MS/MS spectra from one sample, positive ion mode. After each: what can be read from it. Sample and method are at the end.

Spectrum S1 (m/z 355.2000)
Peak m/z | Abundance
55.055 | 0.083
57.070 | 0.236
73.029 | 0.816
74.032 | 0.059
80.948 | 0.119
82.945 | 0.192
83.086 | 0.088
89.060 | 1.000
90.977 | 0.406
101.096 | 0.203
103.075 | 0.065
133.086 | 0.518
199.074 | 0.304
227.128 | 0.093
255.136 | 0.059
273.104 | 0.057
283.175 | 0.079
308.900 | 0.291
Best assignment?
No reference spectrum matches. No confident formula. Small ions: 89.060 C4H9O2+, 83.086 C6H11+, 73.029 C3H5O2+, 57.070 C4H9+, 55.055 C4H7+. Commonly read as 89.060 (polyethylene glycol unit), though other structures fit. tR 4.3 min.

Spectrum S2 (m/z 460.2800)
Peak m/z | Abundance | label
62.903 | 0.046 | 
62.907 | 0.052 | 
73.029 | 0.603 | C3H5O2+
89.060 | 1.000 | 
119.086 | 0.818 | C9H11+
133.086 | 0.553 | 
135.081 | 0.259 | C9H11O+
140.068 | 0.068 | C5H11NNaO2+
164.156 | 0.059 | 
177.112 | 0.080 | 
263.923 | 0.064 | 
265.944 | 0.055 | 
322.267 | 0.063 | 
398.826 | 0.070 | 
What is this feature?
Tentatively the lipid LPE O-16:1 (C21H44NO6P, [M+Na]+). This scan alone may not settle the call. tR 4.3 min.

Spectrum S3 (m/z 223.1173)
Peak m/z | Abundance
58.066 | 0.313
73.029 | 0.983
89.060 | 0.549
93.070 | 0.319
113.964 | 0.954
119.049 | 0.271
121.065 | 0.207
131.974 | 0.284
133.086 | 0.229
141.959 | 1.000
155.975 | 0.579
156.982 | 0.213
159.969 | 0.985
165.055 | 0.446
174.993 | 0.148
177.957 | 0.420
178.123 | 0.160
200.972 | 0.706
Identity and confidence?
The ion is C9H19O6+. Much of the strong signal is not assigned to this ion. tR 4.3 min.

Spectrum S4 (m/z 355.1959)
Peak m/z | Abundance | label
56.012 | 0.053 | 
56.976 | 0.049 | 
64.899 | 0.070 | 
64.928 | 0.053 | 
73.029 | 0.879 | C3H5O2+
80.948 | 0.127 | 
82.945 | 0.237 | 
89.060 | 1.000 | C4H9O2+
90.977 | 0.409 | 
129.070 | 0.091 | C10H9+
133.086 | 0.623 | 
148.924 | 0.072 | 
249.186 | 0.081 | 
308.900 | 0.277 | 
331.914 | 0.079 | 
What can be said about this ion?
C15H31O9+; most likely C15H30O9 as [M+H]+. No structure assigned. This scan alone may not settle the call. tR 4.5 min.
Ranked candidates for C15H30O9 [M+H]+: O=C(O)CCOCCOCCOCCOCCOCCOCCO (0.15); something else (0.85)

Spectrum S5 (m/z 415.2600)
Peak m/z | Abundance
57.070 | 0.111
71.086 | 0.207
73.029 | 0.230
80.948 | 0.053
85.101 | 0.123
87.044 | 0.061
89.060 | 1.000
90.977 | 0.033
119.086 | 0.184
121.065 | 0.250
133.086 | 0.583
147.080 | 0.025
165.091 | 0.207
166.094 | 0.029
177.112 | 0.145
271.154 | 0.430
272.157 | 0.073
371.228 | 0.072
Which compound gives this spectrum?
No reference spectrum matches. Formula candidates: C22H40O5P+ (85% of fragment height). Small ions: 119.086 C9H11+, 89.060 C4H9O2+, 87.044 C4H7O2+, 85.101 C6H13+, 73.029 C3H5O2+, 71.086 C5H11+, 57.070 C4H9+. Commonly read as 89.060 (polyethylene glycol unit), though other structures fit. tR 4.5 min.

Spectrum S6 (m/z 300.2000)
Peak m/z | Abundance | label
57.070 | 0.131 | C4H9+
69.070 | 0.052 | C5H9+
80.948 | 0.038 | 
81.070 | 0.084 | C6H9+
83.086 | 0.042 | C6H11+
87.044 | 0.102 | C4H7O2+
87.977 | 0.041 | 
89.060 | 1.000 | C4H9O2+
90.977 | 0.078 | 
95.085 | 0.103 | C7H11+
97.101 | 0.050 | C7H13+
109.101 | 0.043 | C8H13+ (loss of C4H17NO7)
133.086 | 0.606 | 
147.014 | 0.052 | 
162.998 | 0.090 | 
177.113 | 0.217 | 
283.175 | 0.418 | C12H27O7+ (loss of NH3)
284.178 | 0.035 | 
Which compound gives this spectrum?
[M+NH4]+ of C12H26O7; probably Hexaethylene glycol, OCCOCCOCCOCCOCCOCCO or a near isomer. Class: Organooxygen compounds. tR 4.6 min.
Ranked candidates for C12H26O7 [M+NH4]+: Hexaethylene glycol, OCCOCCOCCOCCOCCOCCO (0.46); something else (0.54)

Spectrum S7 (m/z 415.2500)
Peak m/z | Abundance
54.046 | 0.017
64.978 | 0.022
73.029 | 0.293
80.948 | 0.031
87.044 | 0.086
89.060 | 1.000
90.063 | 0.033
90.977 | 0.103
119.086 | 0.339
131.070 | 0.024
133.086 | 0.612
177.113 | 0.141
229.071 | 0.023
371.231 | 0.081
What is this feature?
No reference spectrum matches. Formula candidates: C25H35O5+ (75% of fragment height). Small ions: 119.086 C9H11+, 89.060 C4H9O2+, 87.044 C4H7O2+, 73.029 C3H5O2+. Commonly read as 89.060 (polyethylene glycol unit), though other structures fit. tR 4.7 min.

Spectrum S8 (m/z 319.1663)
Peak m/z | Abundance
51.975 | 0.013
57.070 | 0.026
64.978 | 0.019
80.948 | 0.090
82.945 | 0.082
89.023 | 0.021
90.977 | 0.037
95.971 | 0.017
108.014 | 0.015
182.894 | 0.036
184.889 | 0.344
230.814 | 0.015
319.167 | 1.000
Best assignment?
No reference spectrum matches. No confident formula. Small ions: 89.023 C3H5O3+, 57.070 C4H9+. tR 5.3 min.

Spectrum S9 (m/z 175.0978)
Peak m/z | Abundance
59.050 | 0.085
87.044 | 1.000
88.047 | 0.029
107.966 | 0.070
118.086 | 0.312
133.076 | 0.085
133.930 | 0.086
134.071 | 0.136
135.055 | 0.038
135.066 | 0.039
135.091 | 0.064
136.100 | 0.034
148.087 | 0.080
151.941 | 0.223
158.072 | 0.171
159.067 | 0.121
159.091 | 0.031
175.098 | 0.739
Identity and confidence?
Tentative composition C9H11N4+. tR 5.3 min.

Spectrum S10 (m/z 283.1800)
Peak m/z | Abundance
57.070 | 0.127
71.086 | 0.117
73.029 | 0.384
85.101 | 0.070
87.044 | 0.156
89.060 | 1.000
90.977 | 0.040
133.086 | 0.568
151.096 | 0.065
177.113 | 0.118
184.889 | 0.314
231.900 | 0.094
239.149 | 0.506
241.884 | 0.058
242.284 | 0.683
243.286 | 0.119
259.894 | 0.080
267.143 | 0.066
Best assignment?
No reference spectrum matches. No confident formula. Small ions: 89.060 C4H9O2+, 85.101 C6H13+, 73.029 C3H5O2+, 71.086 C5H11+, 57.070 C4H9+. Commonly read as 89.060 (polyethylene glycol unit), though other structures fit. tR 5.3 min.

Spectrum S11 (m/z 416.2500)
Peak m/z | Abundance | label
57.071 | 0.027 | 
59.061 | 0.030 | 
64.978 | 0.027 | 
73.029 | 0.528 | C3H5O2+
80.948 | 0.340 | 
87.044 | 0.031 | 
87.977 | 0.034 | 
89.060 | 1.000 | C4H9O2+
90.977 | 0.028 | 
107.967 | 0.058 | 
119.086 | 0.562 | C9H11+
120.090 | 0.051 | 
129.055 | 0.036 | 
133.086 | 0.492 | 
177.112 | 0.118 | C8H17O4+
184.888 | 0.033 | 
193.206 | 0.029 | 
371.228 | 0.119 | C16H35O9+ (loss of CH3NO)
Annotation?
C17H38NO10+; most likely C17H34O10 as [M+NH4]+. No structure assigned. tR 5.4 min.
Ranked candidates for C17H34O10 [M+NH4]+: O=COCCOCCOCCOCCOCCOCCOCCOCCO (in silico) (0.22); something else (0.78)

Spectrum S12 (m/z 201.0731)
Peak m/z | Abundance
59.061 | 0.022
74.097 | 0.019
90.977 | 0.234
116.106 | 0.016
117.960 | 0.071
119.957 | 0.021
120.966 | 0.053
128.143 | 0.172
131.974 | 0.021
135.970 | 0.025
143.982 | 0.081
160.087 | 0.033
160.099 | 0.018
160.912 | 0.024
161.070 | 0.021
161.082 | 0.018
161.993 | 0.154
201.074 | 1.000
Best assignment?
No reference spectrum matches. No confident formula. tR 5.4 min.

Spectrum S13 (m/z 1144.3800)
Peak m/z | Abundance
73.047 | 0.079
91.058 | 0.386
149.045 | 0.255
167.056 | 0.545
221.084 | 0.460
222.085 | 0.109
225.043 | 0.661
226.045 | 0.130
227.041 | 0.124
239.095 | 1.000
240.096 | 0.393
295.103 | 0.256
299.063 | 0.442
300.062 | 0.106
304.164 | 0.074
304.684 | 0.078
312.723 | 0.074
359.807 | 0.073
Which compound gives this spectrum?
Reads as siloxane background ion. tR 5.7 min.

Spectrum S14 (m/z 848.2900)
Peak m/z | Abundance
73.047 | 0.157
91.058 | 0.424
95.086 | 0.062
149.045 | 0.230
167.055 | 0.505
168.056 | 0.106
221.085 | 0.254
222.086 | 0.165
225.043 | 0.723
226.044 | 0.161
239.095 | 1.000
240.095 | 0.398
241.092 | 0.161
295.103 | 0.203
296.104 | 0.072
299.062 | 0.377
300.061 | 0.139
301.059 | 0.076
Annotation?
Reads as siloxane background ion. tR 5.9 min.

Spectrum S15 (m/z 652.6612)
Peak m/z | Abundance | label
60.045 | 0.464 | C2H6NO+
67.055 | 0.284 | C5H7+
81.070 | 0.354 | C6H9+
83.086 | 0.142 | C6H11+
95.086 | 0.334 | C7H11+
109.101 | 0.280 | C8H13+
119.085 | 0.154 | C9H11+
264.268 | 0.947 | C18H34N+
265.273 | 0.658 | 
266.284 | 0.546 | C18H36N+
282.279 | 0.459 | C18H36NO+
284.294 | 1.000 | C18H38NO+
302.305 | 0.136 | C18H40NO2+
306.279 | 0.148 | C20H36NO+
368.390 | 0.581 | C24H50NO+
369.392 | 0.150 | 
634.648 | 0.889 | C42H84NO2+ (loss of H2O)
635.657 | 0.568 | 
What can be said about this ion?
Tentatively the lipid Cer 42:0;O2 (C42H85NO3, [M+H]+). tR 6.0 min.

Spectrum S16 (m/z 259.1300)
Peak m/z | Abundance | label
66.034 | 0.099 | C4H4N+ (loss of C8H11N5O)
67.030 | 0.113 | C3H3N2+ (loss of C9H12N4O)
70.082 | 0.052 | 
103.869 | 0.053 | 
107.061 | 0.974 | C6H7N2+ (loss of C6H8N4O)
134.071 | 0.200 | C7H8N3+ (loss of C5H7N3O)
176.082 | 0.068 | C9H10N3O+ (loss of C3H5N3)
178.061 | 0.059 | 
201.077 | 0.060 | C10H9N4O+ (loss of C2H6N2)
201.975 | 0.051 | 
217.107 | 0.066 | C11H13N4O+ (loss of CH2N2)
241.098 | 0.105 | 
259.131 | 1.000 | C12H15N6O+ (precursor)
Best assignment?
Tentative composition C12H15N6O+. tR 6.2 min.

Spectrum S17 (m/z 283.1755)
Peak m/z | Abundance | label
57.070 | 0.037 | 
64.978 | 0.051 | 
71.027 | 0.042 | 
73.029 | 0.569 | C3H5O2+
87.044 | 0.253 | C4H7O2+ (loss of C8H20O5)
89.060 | 1.000 | C4H9O2+ (loss of C8H18O5)
90.977 | 0.159 | 
103.012 | 0.035 | 
133.086 | 0.615 | 
163.165 | 0.038 | 
170.030 | 0.213 | 
177.113 | 0.042 | C8H17O4+ (loss of C4H10O3)
181.134 | 0.046 | 
186.164 | 0.039 | 
239.149 | 0.665 | C10H23O6+ (loss of C2H4O)
242.283 | 0.274 | 
257.863 | 0.046 | 
267.144 | 0.055 | C11H23O7+ (loss of CH4)
Best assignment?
[M+H]+ of C12H26O7; probably Hexaethylene glycol, OCCOCCOCCOCCOCCOCCO or a near isomer. Class: Organooxygen compounds. tR 6.7 min.
Ranked candidates for C12H26O7 [M+H]+: Hexaethylene glycol, OCCOCCOCCOCCOCCOCCO (0.43); something else (0.57)

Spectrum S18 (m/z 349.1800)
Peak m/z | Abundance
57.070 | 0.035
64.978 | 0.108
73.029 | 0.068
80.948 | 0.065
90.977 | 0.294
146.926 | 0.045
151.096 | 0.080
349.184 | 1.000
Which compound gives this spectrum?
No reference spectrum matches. No confident formula. Small ions: 73.029 C3H5O2+, 57.070 C4H9+. tR 6.9 min.

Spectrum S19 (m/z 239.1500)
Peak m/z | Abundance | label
60.045 | 0.123 | 
62.982 | 0.116 | 
69.070 | 0.146 | C5H9+ (loss of C5H14O6)
73.029 | 0.525 | C3H5O2+ (loss of C7H18O4)
83.086 | 0.096 | C6H11+ (loss of C4H12O6)
87.044 | 0.057 | C4H7O2+ (loss of C6H16O4)
89.060 | 1.000 | C4H9O2+ (*CCOCCO)
90.977 | 0.051 | 
97.101 | 0.050 | C7H13+ (loss of C3H10O6)
111.117 | 0.119 | C8H15+ (loss of C2H8O6)
133.086 | 0.516 | 
151.097 | 0.045 | C6H15O4+ (*OCCOCCOCCO)
170.030 | 0.039 | 
177.112 | 0.107 | C8H17O4+ (*CCOCCOCCOCCO)
195.123 | 0.428 | C8H19O5+ (loss of C2H4O)
198.222 | 0.137 | 
223.118 | 0.093 | C9H19O6+ (loss of CH4)
239.153 | 0.106 | 
Best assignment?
[M+H]+ of C10H22O6, probably pentaethylene glycol, OCCOCCOCCOCCOCCO. Class: Organooxygen compounds. tR 7.4 min.
Ranked candidates for C10H22O6 [M+H]+: pentaethylene glycol, OCCOCCOCCOCCOCCO (0.85); something else (0.15)

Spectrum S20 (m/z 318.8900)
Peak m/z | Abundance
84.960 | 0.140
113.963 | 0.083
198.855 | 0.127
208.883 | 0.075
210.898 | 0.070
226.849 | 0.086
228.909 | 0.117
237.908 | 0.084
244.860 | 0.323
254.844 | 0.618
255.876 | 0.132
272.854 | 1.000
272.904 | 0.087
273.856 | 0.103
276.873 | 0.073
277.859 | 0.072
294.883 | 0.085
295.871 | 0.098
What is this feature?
Reads as inorganic or metal-containing ion. tR 7.8 min.

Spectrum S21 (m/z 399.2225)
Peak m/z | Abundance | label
57.070 | 0.064 | C4H9+
71.086 | 0.190 | C5H11+
73.029 | 1.000 | C3H5O2+
73.906 | 0.039 | 
85.101 | 0.070 | C6H13+
87.045 | 0.042 | C4H7O2+
89.060 | 0.797 | C4H9O2+
101.060 | 0.092 | C5H9O2+
111.044 | 0.086 | C6H7O2+
129.055 | 0.102 | C6H9O3+
133.086 | 0.439 | 
147.065 | 0.171 | C6H11O4+
260.958 | 0.048 | 
358.821 | 0.048 | 
What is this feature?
Tentative composition C17H35O10+. tR 8.5 min.
Ranked candidates for C17H34O10 [M+H]+: O=C(O)CCOCCOCCOCCOCCOCCOCCOCCO (0.19); something else (0.81)

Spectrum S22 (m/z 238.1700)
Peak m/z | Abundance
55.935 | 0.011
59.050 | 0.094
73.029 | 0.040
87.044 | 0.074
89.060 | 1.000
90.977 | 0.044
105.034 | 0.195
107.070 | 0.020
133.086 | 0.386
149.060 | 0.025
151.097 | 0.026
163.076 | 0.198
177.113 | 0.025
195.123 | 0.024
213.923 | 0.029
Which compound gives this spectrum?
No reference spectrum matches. No confident formula. Small ions: 59.050 C3H7O+. tR 8.7 min.

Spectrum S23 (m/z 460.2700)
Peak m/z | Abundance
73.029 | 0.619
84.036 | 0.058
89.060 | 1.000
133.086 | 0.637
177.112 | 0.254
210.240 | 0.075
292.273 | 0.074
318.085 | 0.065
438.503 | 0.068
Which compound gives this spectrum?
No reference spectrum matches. No confident formula. Small ions: 89.060 C4H9O2+, 73.029 C3H5O2+. Commonly read as 89.060 (polyethylene glycol unit), though other structures fit. tR 8.9 min.

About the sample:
MS platform: Q Exactive
Study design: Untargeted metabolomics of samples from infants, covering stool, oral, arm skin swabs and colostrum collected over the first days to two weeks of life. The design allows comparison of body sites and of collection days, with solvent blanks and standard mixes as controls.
Run type: blank
Method: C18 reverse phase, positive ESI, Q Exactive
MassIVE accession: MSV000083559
